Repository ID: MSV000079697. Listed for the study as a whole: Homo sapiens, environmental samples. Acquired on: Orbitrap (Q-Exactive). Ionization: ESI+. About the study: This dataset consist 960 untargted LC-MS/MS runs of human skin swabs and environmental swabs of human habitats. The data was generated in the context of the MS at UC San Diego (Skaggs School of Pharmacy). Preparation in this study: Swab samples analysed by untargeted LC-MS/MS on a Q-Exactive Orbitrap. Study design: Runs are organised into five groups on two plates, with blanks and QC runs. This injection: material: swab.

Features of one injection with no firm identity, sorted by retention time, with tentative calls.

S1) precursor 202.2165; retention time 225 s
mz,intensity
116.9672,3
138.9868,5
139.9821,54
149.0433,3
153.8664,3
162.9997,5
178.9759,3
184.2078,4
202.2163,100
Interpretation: Best ion formula, uncertain: C12H28NO+. This scan alone may not settle the call.

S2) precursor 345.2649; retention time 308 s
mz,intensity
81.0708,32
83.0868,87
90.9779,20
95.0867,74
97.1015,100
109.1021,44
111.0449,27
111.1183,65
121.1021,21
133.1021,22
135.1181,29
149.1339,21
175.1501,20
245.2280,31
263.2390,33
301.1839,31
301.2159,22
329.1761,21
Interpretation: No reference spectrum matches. Formula: undetermined. Low-mass fragments fit 133.1021 C10H13+, 111.0449 C6H7O2+, 97.1015 C7H13+.

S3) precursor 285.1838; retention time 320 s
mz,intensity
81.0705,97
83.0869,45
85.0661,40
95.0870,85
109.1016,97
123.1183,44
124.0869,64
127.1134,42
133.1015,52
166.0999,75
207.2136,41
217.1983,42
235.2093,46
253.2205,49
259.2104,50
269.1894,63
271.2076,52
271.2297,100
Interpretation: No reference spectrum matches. Formula: undetermined. Low-mass fragments fit 133.1015 C10H13+, 124.0869 C6H10N3+, 109.1016 C8H13+, 81.0705 C6H9+.
